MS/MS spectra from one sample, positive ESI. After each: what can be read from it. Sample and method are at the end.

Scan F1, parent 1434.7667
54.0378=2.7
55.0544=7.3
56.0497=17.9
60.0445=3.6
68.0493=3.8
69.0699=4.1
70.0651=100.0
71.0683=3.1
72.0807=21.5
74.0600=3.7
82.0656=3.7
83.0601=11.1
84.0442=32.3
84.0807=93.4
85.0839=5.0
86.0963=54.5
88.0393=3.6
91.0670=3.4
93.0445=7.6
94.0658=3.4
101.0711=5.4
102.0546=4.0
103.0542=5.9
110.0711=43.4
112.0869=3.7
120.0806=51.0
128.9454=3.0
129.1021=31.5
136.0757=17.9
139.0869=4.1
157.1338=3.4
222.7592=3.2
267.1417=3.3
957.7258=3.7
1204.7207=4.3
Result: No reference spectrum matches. No formula scored well. Small ions: 136.0757 C8H10NO+, 129.1021 C6H13N2O+, 120.0806 C8H10N+, 110.0711 C5H8N3+, 103.0542 C8H7+, 101.0711 C4H9N2O+, 93.0445 C5H5N2+, 86.0963 C5H12N+, 84.0807 C5H10N+, 84.0442 C4H6NO+, 83.0601 C4H7N2+, 72.0807 C4H10N+, 70.0651 C4H8N+, 56.0497 C3H6N+, 55.0544 C4H7+. Often a marker: 136.0757 (tyrosine immonium), 120.0806 (phenylalanine immonium), 110.0711 (histidine immonium); isomers are possible. Retention 362 s.

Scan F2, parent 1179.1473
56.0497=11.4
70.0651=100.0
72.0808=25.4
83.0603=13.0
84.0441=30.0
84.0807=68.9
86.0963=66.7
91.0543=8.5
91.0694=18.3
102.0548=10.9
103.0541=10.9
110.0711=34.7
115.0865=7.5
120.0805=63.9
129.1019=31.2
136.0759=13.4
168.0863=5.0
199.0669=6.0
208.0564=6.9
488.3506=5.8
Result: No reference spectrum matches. No formula scored well. Small ions: 136.0759 C8H10NO+, 129.1019 C6H13N2O+, 120.0805 C8H10N+, 115.0865 C5H11N2O+, 110.0711 C5H8N3+, 103.0541 C8H7+, 102.0548 C4H8NO2+, 91.0543 C7H7+, 86.0963 C5H12N+, 84.0807 C5H10N+, 84.0441 C4H6NO+, 83.0603 C4H7N2+, 72.0808 C4H10N+, 70.0651 C4H8N+, 56.0497 C3H6N+. Often a marker: 120.0805 (phenylalanine immonium), 110.0711 (histidine immonium), 86.0963 (leucine or isoleucine immonium); isomers are possible. Retention 329 s.

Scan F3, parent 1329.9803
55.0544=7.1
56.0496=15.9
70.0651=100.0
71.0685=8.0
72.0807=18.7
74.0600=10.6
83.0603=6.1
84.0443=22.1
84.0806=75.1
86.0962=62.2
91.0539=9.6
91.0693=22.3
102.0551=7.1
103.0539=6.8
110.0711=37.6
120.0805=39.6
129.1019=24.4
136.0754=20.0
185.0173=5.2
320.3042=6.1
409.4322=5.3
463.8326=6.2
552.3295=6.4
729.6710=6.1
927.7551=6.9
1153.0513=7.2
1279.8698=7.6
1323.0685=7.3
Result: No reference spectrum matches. No formula scored well. Small ions: 136.0754 C8H10NO+, 129.1019 C6H13N2O+, 120.0805 C8H10N+, 110.0711 C5H8N3+, 103.0539 C8H7+, 102.0551 C4H8NO2+, 91.0539 C7H7+, 86.0962 C5H12N+, 84.0806 C5H10N+, 84.0443 C4H6NO+, 83.0603 C4H7N2+, 74.0600 C3H8NO+, 72.0807 C4H10N+, 70.0651 C4H8N+, 56.0496 C3H6N+, 55.0544 C4H7+. Often a marker: 136.0754 (tyrosine immonium), 120.0805 (phenylalanine immonium), 110.0711 (histidine immonium); isomers are possible. Retention 306 s.

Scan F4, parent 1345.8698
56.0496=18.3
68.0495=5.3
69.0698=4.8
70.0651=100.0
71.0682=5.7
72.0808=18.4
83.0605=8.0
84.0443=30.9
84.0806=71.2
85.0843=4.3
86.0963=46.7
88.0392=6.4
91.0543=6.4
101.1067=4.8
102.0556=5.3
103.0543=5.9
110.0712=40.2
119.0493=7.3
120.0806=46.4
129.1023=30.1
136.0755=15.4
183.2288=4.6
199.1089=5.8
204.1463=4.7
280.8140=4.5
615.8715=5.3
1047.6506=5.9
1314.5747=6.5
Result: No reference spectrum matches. No formula scored well. Small ions: 136.0755 C8H10NO+, 129.1023 C6H13N2O+, 120.0806 C8H10N+, 110.0712 C5H8N3+, 103.0543 C8H7+, 91.0543 C7H7+, 88.0392 C3H6NO2+, 86.0963 C5H12N+, 84.0806 C5H10N+, 84.0443 C4H6NO+, 83.0605 C4H7N2+, 72.0808 C4H10N+, 70.0651 C4H8N+, 68.0495 C4H6N+, 56.0496 C3H6N+. Often a marker: 136.0755 (tyrosine immonium), 120.0806 (phenylalanine immonium), 110.0712 (histidine immonium); isomers are possible. Retention 356 s.

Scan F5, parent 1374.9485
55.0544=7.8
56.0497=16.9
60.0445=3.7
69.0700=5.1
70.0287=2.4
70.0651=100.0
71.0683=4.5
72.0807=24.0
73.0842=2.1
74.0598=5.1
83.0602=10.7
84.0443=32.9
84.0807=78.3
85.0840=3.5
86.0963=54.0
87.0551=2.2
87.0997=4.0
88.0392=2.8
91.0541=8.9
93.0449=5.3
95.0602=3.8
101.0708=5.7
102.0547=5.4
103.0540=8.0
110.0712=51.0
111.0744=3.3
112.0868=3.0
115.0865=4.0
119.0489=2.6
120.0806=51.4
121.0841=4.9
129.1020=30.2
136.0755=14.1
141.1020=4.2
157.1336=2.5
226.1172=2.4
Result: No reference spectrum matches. No formula scored well. Small ions: 136.0755 C8H10NO+, 129.1020 C6H13N2O+, 120.0806 C8H10N+, 110.0712 C5H8N3+, 103.0540 C8H7+, 102.0547 C4H8NO2+, 101.0708 C4H9N2O+, 93.0449 C5H5N2+, 91.0541 C7H7+, 86.0963 C5H12N+, 84.0807 C5H10N+, 84.0443 C4H6NO+, 83.0602 C4H7N2+, 74.0598 C3H8NO+, 72.0807 C4H10N+, 70.0651 C4H8N+, 69.0700 C5H9+, 56.0497 C3H6N+, 55.0544 C4H7+. Often a marker: 120.0806 (phenylalanine immonium), 110.0712 (histidine immonium), 86.0963 (leucine or isoleucine immonium); isomers are possible. Retention 322 s.

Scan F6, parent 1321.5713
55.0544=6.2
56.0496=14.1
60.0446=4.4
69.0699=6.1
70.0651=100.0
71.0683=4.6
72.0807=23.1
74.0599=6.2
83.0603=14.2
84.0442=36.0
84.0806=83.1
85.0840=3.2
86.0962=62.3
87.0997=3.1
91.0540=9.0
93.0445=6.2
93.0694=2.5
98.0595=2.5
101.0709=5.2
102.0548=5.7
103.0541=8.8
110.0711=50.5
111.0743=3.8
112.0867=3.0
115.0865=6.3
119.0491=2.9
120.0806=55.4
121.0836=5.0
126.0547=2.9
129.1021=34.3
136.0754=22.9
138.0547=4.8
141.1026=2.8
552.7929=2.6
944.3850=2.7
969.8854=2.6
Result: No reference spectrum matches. No formula scored well. Small ions: 136.0754 C8H10NO+, 129.1021 C6H13N2O+, 120.0806 C8H10N+, 115.0865 C5H11N2O+, 110.0711 C5H8N3+, 103.0541 C8H7+, 102.0548 C4H8NO2+, 101.0709 C4H9N2O+, 93.0445 C5H5N2+, 91.0540 C7H7+, 86.0962 C5H12N+, 84.0806 C5H10N+, 84.0442 C4H6NO+, 83.0603 C4H7N2+, 74.0599 C3H8NO+, 72.0807 C4H10N+, 70.0651 C4H8N+, 69.0699 C5H9+, 56.0496 C3H6N+, 55.0544 C4H7+. Often a marker: 136.0754 (tyrosine immonium), 120.0806 (phenylalanine immonium), 110.0711 (histidine immonium); isomers are possible. Retention 320 s.

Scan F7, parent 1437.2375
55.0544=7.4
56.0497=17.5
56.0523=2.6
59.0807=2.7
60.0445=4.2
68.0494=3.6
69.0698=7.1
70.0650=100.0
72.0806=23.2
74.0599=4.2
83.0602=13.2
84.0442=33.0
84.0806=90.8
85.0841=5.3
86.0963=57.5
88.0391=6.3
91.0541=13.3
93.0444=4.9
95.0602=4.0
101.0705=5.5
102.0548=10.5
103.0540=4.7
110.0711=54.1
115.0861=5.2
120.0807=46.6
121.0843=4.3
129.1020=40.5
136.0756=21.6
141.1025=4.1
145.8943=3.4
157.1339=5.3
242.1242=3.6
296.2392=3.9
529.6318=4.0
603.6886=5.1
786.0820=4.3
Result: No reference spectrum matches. No formula scored well. Small ions: 136.0756 C8H10NO+, 129.1020 C6H13N2O+, 120.0807 C8H10N+, 115.0861 C5H11N2O+, 110.0711 C5H8N3+, 102.0548 C4H8NO2+, 101.0705 C4H9N2O+, 91.0541 C7H7+, 88.0391 C3H6NO2+, 86.0963 C5H12N+, 84.0806 C5H10N+, 84.0442 C4H6NO+, 83.0602 C4H7N2+, 72.0806 C4H10N+, 70.0650 C4H8N+, 69.0698 C5H9+, 56.0497 C3H6N+, 55.0544 C4H7+. Often a marker: 136.0756 (tyrosine immonium), 120.0807 (phenylalanine immonium), 110.0711 (histidine immonium); isomers are possible. Retention 324 s.

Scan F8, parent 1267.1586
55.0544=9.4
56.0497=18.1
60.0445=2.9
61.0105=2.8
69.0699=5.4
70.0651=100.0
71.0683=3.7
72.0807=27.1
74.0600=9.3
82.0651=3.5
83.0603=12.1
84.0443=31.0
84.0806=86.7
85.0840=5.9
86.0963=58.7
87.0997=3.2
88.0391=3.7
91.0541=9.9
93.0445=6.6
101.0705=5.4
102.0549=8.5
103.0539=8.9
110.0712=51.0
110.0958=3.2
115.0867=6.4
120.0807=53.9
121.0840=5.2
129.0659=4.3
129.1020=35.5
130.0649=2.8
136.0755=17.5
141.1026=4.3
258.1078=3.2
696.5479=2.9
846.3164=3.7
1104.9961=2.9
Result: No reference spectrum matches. No formula scored well. Small ions: 136.0755 C8H10NO+, 129.1020 C6H13N2O+, 120.0807 C8H10N+, 115.0867 C5H11N2O+, 110.0712 C5H8N3+, 103.0539 C8H7+, 102.0549 C4H8NO2+, 101.0705 C4H9N2O+, 93.0445 C5H5N2+, 91.0541 C7H7+, 86.0963 C5H12N+, 84.0806 C5H10N+, 84.0443 C4H6NO+, 83.0603 C4H7N2+, 74.0600 C3H8NO+, 72.0807 C4H10N+, 70.0651 C4H8N+, 69.0699 C5H9+, 56.0497 C3H6N+, 55.0544 C4H7+. Often a marker: 136.0755 (tyrosine immonium), 120.0807 (phenylalanine immonium), 110.0712 (histidine immonium); isomers are possible. Retention 323 s.

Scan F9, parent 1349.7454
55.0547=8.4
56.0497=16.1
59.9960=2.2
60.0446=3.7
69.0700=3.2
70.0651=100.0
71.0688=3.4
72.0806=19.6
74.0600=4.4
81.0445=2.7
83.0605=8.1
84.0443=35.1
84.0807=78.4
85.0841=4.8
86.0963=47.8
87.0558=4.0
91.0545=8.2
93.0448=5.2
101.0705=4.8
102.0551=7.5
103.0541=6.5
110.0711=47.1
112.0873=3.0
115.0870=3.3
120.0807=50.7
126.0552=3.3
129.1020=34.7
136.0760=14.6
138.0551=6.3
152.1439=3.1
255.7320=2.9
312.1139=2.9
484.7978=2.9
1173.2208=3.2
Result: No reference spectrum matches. No formula scored well. Small ions: 138.0551 C7H8NO2+, 136.0760 C8H10NO+, 129.1020 C6H13N2O+, 120.0807 C8H10N+, 110.0711 C5H8N3+, 103.0541 C8H7+, 102.0551 C4H8NO2+, 93.0448 C5H5N2+, 91.0545 C7H7+, 86.0963 C5H12N+, 84.0807 C5H10N+, 84.0443 C4H6NO+, 83.0605 C4H7N2+, 72.0806 C4H10N+, 70.0651 C4H8N+, 56.0497 C3H6N+, 55.0547 C4H7+. Often a marker: 120.0807 (phenylalanine immonium), 110.0711 (histidine immonium), 86.0963 (leucine or isoleucine immonium); isomers are possible. Retention 319 s.

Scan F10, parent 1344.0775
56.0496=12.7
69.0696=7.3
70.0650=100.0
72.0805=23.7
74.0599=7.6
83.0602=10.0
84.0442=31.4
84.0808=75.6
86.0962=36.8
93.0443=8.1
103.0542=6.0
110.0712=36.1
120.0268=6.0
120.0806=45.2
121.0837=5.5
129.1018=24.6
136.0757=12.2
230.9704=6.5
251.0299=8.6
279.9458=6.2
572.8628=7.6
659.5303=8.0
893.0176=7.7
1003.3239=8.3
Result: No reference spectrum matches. No formula scored well. Small ions: 136.0757 C8H10NO+, 129.1018 C6H13N2O+, 120.0806 C8H10N+, 110.0712 C5H8N3+, 103.0542 C8H7+, 93.0443 C5H5N2+, 86.0962 C5H12N+, 84.0808 C5H10N+, 84.0442 C4H6NO+, 83.0602 C4H7N2+, 74.0599 C3H8NO+, 72.0805 C4H10N+, 70.0650 C4H8N+, 69.0696 C5H9+, 56.0496 C3H6N+. Often a marker: 120.0806 (phenylalanine immonium), 110.0712 (histidine immonium), 86.0962 (leucine or isoleucine immonium); isomers are possible. Retention 322 s.

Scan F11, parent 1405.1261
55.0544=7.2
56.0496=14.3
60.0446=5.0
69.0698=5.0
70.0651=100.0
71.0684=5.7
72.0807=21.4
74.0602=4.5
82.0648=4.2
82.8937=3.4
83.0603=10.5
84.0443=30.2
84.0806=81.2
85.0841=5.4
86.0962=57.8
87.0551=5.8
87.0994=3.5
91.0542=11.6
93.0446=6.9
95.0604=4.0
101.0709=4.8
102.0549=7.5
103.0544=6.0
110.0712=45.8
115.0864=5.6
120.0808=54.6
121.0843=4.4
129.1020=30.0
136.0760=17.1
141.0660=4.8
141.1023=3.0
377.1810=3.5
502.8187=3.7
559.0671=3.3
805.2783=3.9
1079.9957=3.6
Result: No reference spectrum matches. No formula scored well. Small ions: 136.0760 C8H10NO+, 129.1020 C6H13N2O+, 120.0808 C8H10N+, 115.0864 C5H11N2O+, 110.0712 C5H8N3+, 103.0544 C8H7+, 102.0549 C4H8NO2+, 93.0446 C5H5N2+, 91.0542 C7H7+, 87.0551 C3H7N2O+, 86.0962 C5H12N+, 84.0806 C5H10N+, 84.0443 C4H6NO+, 83.0603 C4H7N2+, 72.0807 C4H10N+, 70.0651 C4H8N+, 60.0446 C2H6NO+, 56.0496 C3H6N+, 55.0544 C4H7+. Often a marker: 136.0760 (tyrosine immonium), 120.0808 (phenylalanine immonium), 110.0712 (histidine immonium); isomers are possible. Retention 358 s.

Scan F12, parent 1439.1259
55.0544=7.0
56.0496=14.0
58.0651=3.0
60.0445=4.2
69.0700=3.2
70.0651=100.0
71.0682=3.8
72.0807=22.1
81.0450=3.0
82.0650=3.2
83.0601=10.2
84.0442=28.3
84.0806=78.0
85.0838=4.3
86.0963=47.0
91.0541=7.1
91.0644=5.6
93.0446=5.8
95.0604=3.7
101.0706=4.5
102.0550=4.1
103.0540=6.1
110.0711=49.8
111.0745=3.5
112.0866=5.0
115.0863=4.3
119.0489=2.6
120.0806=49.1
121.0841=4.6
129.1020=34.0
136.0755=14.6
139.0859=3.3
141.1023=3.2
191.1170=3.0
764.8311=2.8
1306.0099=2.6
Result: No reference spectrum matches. No formula scored well. Small ions: 136.0755 C8H10NO+, 129.1020 C6H13N2O+, 120.0806 C8H10N+, 110.0711 C5H8N3+, 103.0540 C8H7+, 93.0446 C5H5N2+, 91.0541 C7H7+, 86.0963 C5H12N+, 84.0806 C5H10N+, 84.0442 C4H6NO+, 83.0601 C4H7N2+, 72.0807 C4H10N+, 70.0651 C4H8N+, 56.0496 C3H6N+, 55.0544 C4H7+. Often a marker: 120.0806 (phenylalanine immonium), 110.0711 (histidine immonium), 86.0963 (leucine or isoleucine immonium); isomers are possible. Retention 325 s.

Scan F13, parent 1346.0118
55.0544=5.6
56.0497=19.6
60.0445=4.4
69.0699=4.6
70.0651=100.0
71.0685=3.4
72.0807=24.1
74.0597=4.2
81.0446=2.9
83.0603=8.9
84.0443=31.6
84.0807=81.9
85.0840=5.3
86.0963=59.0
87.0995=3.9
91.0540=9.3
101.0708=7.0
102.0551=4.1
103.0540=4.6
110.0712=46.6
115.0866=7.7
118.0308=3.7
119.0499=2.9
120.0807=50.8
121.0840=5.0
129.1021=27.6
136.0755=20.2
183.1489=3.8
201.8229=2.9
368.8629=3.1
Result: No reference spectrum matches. No formula scored well. Small ions: 136.0755 C8H10NO+, 129.1021 C6H13N2O+, 120.0807 C8H10N+, 115.0866 C5H11N2O+, 110.0712 C5H8N3+, 101.0708 C4H9N2O+, 91.0540 C7H7+, 86.0963 C5H12N+, 84.0807 C5H10N+, 84.0443 C4H6NO+, 83.0603 C4H7N2+, 72.0807 C4H10N+, 70.0651 C4H8N+, 56.0497 C3H6N+, 55.0544 C4H7+. Often a marker: 136.0755 (tyrosine immonium), 120.0807 (phenylalanine immonium), 110.0712 (histidine immonium); isomers are possible. Retention 332 s.

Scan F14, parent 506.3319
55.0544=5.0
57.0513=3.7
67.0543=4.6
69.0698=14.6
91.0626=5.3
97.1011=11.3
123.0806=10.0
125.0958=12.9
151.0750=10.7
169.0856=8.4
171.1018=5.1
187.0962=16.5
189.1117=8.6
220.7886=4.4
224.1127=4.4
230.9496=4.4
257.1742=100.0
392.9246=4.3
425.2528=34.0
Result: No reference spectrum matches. Tentative formulas, best first: C25H48NO9+ (score 0.81, explains 87%). Assuming C25H48NO9+: fragment formulas: 425.2528 C23H37O7+, 257.1742 C14H25O4+, 224.1127 C8H18NO6+, 189.1117 C9H17O4+, 187.0962 C9H15O4+, 171.1018 C9H15O3+, 169.0856 C9H13O3+, 151.0750 C9H11O2+, 125.0958 C8H13O+, 123.0806 C8H11O+, 97.1011 C7H13+, 69.0698 C5H9+, 67.0543 C5H7+, 55.0544 C4H7+. Retention 357 s.

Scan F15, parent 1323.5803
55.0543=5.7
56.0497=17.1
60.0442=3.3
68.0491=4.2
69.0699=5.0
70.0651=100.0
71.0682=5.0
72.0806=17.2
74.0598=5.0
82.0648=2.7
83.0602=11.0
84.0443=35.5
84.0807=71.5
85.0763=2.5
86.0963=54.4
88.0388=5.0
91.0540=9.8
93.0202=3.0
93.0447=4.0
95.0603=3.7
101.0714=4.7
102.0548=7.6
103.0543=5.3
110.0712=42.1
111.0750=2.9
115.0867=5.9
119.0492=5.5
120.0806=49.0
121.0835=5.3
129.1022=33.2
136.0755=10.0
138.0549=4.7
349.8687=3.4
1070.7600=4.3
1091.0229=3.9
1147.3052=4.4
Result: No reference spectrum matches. No formula scored well. Small ions: 136.0755 C8H10NO+, 129.1022 C6H13N2O+, 120.0806 C8H10N+, 115.0867 C5H11N2O+, 110.0712 C5H8N3+, 103.0543 C8H7+, 102.0548 C4H8NO2+, 91.0540 C7H7+, 86.0963 C5H12N+, 84.0807 C5H10N+, 84.0443 C4H6NO+, 83.0602 C4H7N2+, 72.0806 C4H10N+, 70.0651 C4H8N+, 69.0699 C5H9+, 56.0497 C3H6N+, 55.0543 C4H7+. Often a marker: 120.0806 (phenylalanine immonium), 110.0712 (histidine immonium), 86.0963 (leucine or isoleucine immonium); isomers are possible. Retention 323 s.

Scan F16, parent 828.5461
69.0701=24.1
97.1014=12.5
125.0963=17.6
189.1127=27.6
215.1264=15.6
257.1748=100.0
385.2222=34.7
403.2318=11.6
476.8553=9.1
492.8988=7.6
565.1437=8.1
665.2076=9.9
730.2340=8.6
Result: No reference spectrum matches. No formula scored well. Small ions: 125.0963 C8H13O+, 97.1014 C7H13+, 69.0701 C5H9+. Retention 368 s.

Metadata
Sample origin: Mus musculus
Mass spectrometer: Q Exactive
Study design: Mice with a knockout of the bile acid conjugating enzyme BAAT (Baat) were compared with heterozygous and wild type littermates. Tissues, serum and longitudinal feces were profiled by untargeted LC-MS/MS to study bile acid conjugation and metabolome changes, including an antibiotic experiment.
Sample metadata: material: blood serum; extract: 70% methanol; genotype: Baat knockout
Project: BAAT knockout mouse metabolome
